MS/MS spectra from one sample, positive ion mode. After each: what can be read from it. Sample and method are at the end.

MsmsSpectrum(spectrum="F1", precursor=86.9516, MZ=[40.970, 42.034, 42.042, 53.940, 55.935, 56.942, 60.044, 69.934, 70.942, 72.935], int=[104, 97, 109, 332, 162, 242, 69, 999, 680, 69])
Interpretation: Unknown.

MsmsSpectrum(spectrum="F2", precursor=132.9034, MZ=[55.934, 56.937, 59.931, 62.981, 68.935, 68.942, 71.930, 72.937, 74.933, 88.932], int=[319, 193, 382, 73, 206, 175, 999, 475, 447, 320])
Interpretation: Likely inorganic or metal-containing ion. Confidence 0.80.

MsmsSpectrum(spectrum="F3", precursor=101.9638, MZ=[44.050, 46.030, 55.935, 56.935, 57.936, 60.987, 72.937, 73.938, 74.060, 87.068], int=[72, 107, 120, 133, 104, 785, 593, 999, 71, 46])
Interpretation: Likely inorganic or metal-containing ion. Confidence 0.80.

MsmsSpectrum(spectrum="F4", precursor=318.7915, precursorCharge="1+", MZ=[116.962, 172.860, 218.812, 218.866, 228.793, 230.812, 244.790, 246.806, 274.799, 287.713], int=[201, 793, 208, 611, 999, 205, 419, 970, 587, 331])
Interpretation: Likely inorganic or metal-containing ion. Confidence 0.80.

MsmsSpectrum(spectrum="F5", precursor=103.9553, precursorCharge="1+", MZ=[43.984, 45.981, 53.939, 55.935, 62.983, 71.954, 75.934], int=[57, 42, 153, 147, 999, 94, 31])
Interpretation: Likely inorganic or metal-containing ion. Confidence 0.80.

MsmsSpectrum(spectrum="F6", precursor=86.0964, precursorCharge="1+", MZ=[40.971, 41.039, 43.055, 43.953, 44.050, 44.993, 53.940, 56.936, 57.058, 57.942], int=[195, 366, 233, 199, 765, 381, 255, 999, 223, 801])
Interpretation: C5H12N+; most likely C5H11N as [M+H]+. No structure assigned. Much of the strong signal is not assigned to this ion.

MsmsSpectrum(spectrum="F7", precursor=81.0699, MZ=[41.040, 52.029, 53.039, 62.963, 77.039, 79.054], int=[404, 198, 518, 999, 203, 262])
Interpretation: Neutral losses: C2H4 to 53.039. Small ions: 79.054 C6H7+, 53.039 C4H5+.

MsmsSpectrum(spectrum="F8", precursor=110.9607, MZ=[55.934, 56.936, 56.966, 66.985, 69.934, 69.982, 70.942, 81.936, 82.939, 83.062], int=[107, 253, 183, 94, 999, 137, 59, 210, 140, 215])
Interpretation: Likely inorganic or metal-containing ion. Confidence 0.80.

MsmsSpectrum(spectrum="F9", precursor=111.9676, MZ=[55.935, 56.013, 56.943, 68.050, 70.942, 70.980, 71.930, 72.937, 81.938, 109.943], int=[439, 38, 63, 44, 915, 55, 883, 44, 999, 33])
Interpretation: Likely inorganic or metal-containing ion. Confidence 0.80.

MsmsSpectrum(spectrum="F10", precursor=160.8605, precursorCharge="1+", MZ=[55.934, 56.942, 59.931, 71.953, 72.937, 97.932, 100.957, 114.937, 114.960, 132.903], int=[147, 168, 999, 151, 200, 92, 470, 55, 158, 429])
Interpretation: Likely inorganic or metal-containing ion. Confidence 0.80.

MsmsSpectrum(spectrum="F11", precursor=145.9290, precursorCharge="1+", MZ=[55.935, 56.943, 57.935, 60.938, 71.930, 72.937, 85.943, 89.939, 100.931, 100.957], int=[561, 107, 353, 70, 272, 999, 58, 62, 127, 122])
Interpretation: Likely inorganic or metal-containing ion. Confidence 0.80.

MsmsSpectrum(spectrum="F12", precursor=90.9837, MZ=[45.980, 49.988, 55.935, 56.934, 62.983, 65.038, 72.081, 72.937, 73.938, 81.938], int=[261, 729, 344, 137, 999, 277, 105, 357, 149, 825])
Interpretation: Likely inorganic or metal-containing ion. Confidence 0.80.

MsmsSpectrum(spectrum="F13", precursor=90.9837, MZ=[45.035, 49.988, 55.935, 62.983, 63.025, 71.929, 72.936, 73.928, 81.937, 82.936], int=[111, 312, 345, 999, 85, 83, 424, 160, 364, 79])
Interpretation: Likely inorganic or metal-containing ion. Confidence 0.80.

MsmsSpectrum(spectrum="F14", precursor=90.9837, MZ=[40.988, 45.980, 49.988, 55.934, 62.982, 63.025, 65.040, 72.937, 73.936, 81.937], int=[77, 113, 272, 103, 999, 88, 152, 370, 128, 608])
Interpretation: Likely inorganic or metal-containing ion. Confidence 0.80.

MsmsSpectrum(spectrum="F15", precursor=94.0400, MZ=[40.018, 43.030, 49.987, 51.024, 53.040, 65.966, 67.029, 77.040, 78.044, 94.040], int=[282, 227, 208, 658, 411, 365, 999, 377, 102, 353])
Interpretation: Neutral losses: HCN to 67.029. Small ions: 67.029 C3H3N2+, 40.018 C2H2N+.

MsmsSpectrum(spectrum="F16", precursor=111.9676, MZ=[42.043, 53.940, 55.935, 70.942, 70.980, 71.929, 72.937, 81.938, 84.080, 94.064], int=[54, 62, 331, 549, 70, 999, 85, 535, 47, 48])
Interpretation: Likely inorganic or metal-containing ion. Confidence 0.80.

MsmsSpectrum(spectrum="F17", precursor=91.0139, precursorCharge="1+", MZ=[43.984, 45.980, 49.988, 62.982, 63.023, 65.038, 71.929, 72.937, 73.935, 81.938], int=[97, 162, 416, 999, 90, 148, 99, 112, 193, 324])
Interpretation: Likely inorganic or metal-containing ion. Confidence 0.80.

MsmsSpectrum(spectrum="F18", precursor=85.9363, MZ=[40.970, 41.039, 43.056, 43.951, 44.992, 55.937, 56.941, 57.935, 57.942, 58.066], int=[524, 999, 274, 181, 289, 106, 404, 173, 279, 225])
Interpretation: Neutral losses: CO to 57.942.

MsmsSpectrum(spectrum="F19", precursor=81.0699, precursorCharge="1+", MZ=[41.039, 53.039, 53.066, 60.988, 61.014, 62.983, 79.054], int=[947, 999, 30, 753, 60, 209, 826], label=["C3H5+", "C4H5+", "", "", "", "", ""])
Interpretation: Tentative composition C6H9+. Confidence 0.73.

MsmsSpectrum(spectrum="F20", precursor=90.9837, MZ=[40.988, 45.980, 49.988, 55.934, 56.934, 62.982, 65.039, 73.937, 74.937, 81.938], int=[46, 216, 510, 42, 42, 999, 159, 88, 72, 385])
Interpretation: Likely inorganic or metal-containing ion. Confidence 0.80.

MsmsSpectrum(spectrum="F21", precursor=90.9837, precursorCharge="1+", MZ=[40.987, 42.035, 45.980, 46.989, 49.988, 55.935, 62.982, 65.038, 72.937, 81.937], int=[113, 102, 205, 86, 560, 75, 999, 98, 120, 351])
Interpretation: Likely inorganic or metal-containing ion. Confidence 0.80.

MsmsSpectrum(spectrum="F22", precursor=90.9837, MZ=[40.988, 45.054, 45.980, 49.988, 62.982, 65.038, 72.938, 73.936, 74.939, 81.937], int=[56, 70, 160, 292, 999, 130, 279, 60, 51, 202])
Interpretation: Likely inorganic or metal-containing ion. Confidence 0.80.

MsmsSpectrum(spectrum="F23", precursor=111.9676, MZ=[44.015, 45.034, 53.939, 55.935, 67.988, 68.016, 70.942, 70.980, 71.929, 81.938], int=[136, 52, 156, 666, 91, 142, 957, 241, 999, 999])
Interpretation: Likely inorganic or metal-containing ion. Confidence 0.80.

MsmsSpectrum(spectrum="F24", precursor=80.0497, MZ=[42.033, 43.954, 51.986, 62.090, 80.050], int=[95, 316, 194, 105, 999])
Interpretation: Ion formula C5H6N+; adduct and structure open. A better scan would help confirm this.

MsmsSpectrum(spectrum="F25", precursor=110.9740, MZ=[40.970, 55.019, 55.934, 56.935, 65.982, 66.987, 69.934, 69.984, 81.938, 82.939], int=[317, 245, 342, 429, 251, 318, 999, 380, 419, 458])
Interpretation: No annotation.

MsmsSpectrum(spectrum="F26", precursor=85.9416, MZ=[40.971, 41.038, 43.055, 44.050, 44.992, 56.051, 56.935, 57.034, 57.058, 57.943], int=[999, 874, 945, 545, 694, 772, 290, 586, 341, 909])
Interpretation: Unassigned.

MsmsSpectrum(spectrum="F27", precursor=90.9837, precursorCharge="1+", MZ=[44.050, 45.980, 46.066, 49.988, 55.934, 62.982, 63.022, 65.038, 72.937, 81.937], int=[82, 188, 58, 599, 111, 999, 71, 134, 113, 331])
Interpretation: Likely inorganic or metal-containing ion. Confidence 0.80.

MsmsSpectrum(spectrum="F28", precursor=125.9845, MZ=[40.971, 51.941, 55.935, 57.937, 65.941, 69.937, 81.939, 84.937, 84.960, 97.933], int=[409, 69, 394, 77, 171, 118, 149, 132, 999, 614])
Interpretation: Likely inorganic or metal-containing ion. Confidence 0.80.

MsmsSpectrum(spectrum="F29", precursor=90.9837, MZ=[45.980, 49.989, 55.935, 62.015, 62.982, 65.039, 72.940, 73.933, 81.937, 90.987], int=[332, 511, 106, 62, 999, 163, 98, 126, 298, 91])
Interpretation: Likely inorganic or metal-containing ion. Confidence 0.80.

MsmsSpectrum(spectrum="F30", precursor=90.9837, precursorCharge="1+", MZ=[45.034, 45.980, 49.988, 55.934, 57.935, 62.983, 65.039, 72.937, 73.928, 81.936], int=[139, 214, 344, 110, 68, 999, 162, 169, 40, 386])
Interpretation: Likely inorganic or metal-containing ion. Confidence 0.80.

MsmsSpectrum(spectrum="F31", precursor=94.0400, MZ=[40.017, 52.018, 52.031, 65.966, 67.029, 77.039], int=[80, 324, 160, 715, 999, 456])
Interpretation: C4H4N3+; most likely C4H3N3 as [M+H]+. No structure assigned.

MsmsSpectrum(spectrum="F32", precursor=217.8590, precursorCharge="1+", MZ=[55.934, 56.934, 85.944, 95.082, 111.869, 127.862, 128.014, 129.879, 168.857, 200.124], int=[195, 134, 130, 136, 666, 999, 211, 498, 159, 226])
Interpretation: Likely inorganic or metal-containing ion. Confidence 0.80.

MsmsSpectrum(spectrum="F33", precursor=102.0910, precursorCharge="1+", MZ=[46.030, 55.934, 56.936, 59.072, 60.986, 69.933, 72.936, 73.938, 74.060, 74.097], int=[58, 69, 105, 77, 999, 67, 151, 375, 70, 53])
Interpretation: Tentative composition C5H12NO+. This spectrum alone may not be enough to confirm it. Much of the strong signal is not assigned to this ion.

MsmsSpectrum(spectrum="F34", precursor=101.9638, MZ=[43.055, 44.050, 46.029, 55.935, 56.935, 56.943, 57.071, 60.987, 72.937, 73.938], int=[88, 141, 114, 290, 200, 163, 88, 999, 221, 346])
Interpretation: Likely inorganic or metal-containing ion. Confidence 0.80.

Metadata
Organism or sample type: Homo sapiens
Acquired on: 6545 Q-TOF LC/MS
Study: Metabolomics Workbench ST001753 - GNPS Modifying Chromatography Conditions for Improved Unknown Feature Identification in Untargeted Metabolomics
Keywords: GNPS
